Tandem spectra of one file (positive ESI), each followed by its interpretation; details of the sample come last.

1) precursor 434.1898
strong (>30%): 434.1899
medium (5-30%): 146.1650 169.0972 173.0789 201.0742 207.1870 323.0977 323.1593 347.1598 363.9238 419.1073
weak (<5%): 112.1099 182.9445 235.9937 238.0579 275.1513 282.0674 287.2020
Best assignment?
Tentative composition C25H28N3O2S+. This scan alone may not settle the call. Elutes at 36 s.

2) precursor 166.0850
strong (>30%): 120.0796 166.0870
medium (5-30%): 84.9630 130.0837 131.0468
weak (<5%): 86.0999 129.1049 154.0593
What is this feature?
Likely Phenylalanine, NC(Cc1ccccc1)C(=O)O (C9H11NO2, [M+H]+). This scan alone may not settle the call. Elutes at 37 s.
Peaks:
166.0870 = C9H12NO2+ (precursor)
120.0796 = C8H10N+ phenylalanine immonium
Candidates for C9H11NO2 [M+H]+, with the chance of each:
Phenylalanine, NC(Cc1ccccc1)C(=O)O, p=0.76
none of these, p=0.24

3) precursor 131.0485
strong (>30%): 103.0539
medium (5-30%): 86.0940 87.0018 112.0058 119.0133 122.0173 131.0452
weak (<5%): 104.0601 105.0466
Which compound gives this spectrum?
The ion is C9H7O+. This scan alone may not settle the call. Elutes at 41 s.
Peaks:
103.0539 = C8H7+
Candidates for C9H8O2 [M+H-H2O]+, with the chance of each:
Cinnamic acid, O=C(O)C=Cc1ccccc1, p=0.30
none of these, p=0.70

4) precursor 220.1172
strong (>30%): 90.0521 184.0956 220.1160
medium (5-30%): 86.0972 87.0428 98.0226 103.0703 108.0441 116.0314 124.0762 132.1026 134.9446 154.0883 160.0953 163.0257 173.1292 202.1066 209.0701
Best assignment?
C9H18NO5+; most likely C9H17NO5 as [M+H]+. No structure assigned. Elutes at 51 s.

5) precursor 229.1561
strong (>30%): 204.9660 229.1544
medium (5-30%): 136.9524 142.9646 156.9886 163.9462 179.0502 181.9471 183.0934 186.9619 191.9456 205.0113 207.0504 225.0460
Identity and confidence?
Tentative composition C11H21N2O3+. This scan alone may not settle the call. Much of the strong signal is not assigned to this ion. Elutes at 61 s.

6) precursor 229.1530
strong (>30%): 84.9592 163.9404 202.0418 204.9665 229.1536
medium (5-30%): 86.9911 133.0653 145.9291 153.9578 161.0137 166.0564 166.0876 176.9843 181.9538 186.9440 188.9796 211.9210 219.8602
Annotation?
Tentative composition C11H21N2O3+. This scan alone may not settle the call. Much of the strong signal is not assigned to this ion. Elutes at 62 s.

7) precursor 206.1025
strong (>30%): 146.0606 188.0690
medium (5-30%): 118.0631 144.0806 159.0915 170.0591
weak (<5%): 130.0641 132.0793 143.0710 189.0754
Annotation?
No annotation. Elutes at 88 s.

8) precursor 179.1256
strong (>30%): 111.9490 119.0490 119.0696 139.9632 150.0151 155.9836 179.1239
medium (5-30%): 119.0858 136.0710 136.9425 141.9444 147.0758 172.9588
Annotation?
By mass alone: 119.0696 C5H11O3+. Elutes at 108 s.

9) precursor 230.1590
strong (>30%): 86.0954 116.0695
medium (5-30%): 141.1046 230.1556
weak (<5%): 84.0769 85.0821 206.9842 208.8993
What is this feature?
Unassigned. Elutes at 112 s.

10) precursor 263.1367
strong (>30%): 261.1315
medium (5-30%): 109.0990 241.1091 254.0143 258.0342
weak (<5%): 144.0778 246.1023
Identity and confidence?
Tentative composition C12H20N2NaO3+. This ion alone may not settle the call. Elutes at 113 s.

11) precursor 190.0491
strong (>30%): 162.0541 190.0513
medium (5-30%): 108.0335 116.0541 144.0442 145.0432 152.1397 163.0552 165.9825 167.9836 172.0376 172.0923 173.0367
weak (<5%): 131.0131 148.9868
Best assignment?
Losses from the precursor: CO to 162.0541, CH2O2 to 144.0442. Candidate ion formulas, none certain: C10H8NO3+ (score 0.93, explains 37%). If right, neutral C10H7NO3, [M+H]+. If C10H8NO3+: fragments: 162.0541 C9H8NO2+, 144.0442 C9H6NO+. Elutes at 116 s.

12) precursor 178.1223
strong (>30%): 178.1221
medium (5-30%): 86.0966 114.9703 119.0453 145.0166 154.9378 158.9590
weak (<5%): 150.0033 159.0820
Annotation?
C11H16NO+; most likely C11H15NO as [M+H]+. No structure assigned. Elutes at 116 s.

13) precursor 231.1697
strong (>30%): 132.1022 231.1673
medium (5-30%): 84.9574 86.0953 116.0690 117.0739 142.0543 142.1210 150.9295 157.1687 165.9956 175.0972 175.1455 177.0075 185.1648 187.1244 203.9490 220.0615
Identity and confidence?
Losses from the precursor: CH2O2 to 185.1648, C2H2O3 to 157.1687. By mass alone: 157.1687 C9H21N2+, 132.1022 C6H14NO2+, 86.0953 C5H12N+. Often a marker: 86.0953 (leucine or isoleucine immonium); isomers are possible. Elutes at 120 s.

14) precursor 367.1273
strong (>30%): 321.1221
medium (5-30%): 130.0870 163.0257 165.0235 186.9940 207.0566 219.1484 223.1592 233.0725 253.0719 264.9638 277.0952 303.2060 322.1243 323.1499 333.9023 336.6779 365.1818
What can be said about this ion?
C20H19N2O5+; most likely C20H18N2O5 as [M+H]+. No structure assigned. This scan alone may not settle the call. Elutes at 130 s.
Peaks:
321.1221 = C19H17N2O3+
277.0952 = C17H13N2O2+
130.0870 = C6H12NO2+

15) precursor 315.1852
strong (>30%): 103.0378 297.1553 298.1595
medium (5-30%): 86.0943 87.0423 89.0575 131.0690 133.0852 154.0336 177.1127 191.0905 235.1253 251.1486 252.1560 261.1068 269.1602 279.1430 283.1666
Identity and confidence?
Reads as magnesium adduct ion (MgC15H31O3S+). Elutes at 132 s.

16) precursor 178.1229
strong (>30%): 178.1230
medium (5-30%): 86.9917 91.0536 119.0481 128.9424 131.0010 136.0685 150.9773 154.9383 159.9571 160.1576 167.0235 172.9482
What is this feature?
Tentative composition C11H16NO+. Elutes at 142 s.

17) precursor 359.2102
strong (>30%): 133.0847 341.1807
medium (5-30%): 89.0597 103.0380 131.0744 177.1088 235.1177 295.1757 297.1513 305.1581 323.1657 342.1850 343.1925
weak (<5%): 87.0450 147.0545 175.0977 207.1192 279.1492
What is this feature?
Reads as magnesium adduct ion (MgC17H35O4S+). Elutes at 143 s.

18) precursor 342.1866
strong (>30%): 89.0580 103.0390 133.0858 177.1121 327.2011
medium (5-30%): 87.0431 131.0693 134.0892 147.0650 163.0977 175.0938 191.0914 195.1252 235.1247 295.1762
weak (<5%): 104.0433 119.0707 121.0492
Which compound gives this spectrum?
Reads as magnesium adduct ion (MgC18H28N3S+). Elutes at 143 s.

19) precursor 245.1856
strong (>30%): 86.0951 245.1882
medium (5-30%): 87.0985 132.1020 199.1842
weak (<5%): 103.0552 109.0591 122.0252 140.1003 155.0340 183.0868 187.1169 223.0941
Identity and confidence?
The ion is C12H25N2O3+. This scan alone may not settle the call. Elutes at 144 s.

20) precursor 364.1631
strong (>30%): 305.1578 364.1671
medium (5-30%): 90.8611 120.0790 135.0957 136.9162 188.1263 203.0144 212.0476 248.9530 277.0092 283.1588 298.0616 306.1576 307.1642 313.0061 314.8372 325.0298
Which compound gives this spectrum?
Tentative composition C21H22N3O3+. This scan alone may not settle the call. Elutes at 144 s.

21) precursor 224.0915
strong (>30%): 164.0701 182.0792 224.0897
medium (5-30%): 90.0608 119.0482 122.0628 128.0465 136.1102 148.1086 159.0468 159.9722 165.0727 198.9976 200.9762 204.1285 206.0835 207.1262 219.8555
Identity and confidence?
C11H14NO4+; most likely C11H13NO4 as [M+H]+. No structure assigned. Elutes at 146 s.
Peaks:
224.0897 = C11H14NO4+ (precursor)
164.0701 = C9H10NO2+
119.0482 = C8H7O+

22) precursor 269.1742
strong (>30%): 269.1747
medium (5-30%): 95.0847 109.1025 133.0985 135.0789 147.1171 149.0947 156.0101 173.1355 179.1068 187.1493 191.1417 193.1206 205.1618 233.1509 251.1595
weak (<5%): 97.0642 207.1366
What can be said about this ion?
The ion is C15H25O4+. This scan alone may not settle the call. Elutes at 148 s.

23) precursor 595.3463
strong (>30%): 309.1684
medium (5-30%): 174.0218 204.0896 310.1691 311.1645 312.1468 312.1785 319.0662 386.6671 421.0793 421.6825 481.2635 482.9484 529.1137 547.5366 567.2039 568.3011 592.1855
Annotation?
Tentative composition C30H52NaO10+. This scan alone may not settle the call. Elutes at 148 s.
Peaks:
319.0662 = C12H15O10+
311.1645 = C20H23O3+

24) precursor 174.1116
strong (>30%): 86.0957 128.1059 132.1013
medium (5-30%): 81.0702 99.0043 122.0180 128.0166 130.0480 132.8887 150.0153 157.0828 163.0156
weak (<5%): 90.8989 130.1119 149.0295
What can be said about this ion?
Tentative composition C8H16NO3+. This scan alone may not settle the call. Elutes at 149 s.
Peaks:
132.1013 = C6H14NO2+
128.1059 = C7H14NO+
86.0957 = C5H12N+
81.0702 = C6H9+
Candidates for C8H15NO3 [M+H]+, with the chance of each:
N-acetyl-l-leucine, CC(=O)NC(CC(C)C)C(=O)O, p=0.33
N-Acetyl-allo-isoleucine, CCC(C)C(NC(C)=O)C(=O)O, p=0.06
none of these, p=0.61

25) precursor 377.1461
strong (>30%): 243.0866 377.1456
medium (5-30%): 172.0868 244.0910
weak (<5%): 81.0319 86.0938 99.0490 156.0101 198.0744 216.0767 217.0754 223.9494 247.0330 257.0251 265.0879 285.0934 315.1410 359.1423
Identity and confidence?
Tentatively Riboflavin, Cc1cc2nc3c(=O)[nH]c(=O)nc-3n(CC(O)C(O)C(O)CO)c2cc1C (C17H20N4O6, [M+H]+). Likely class: Pteridines and derivatives. Elutes at 150 s.
Peaks:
377.1456 = C17H21N4O6+ (precursor)
247.0330 = C11H7N2O5+
217.0754 = C15H9N2+
216.0767 = C11H10N3O2+
172.0868 = C10H10N3+
Candidates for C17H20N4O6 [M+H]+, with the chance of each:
Riboflavin, Cc1cc2nc3c(=O)[nH]c(=O)nc-3n(CC(O)C(O)C(O)CO)c2cc1C, p=0.58
Cc1ccc2c(nc3c(=O)[nH]c(=O)nc-3n2CC(O)C(O)C(O)CO)c1C, p=0.10
Cc1cc2nc3[nH]c(=O)n(CC(O)C(O)C(O)CO)c(=O)c3nc2cc1C, p=0.05
none of these, p=0.27

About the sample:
Organism or sample type: Homo sapiens
Acquired on: maXis
Study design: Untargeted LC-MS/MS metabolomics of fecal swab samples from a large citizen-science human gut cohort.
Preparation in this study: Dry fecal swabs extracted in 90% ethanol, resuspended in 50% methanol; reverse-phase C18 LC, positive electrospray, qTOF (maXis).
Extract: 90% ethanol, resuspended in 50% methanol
Material: feces
Clinical group: unhealthy (not otherwise specified)
Project: AmericanGut3K dataset
Tags: Fecal
Repository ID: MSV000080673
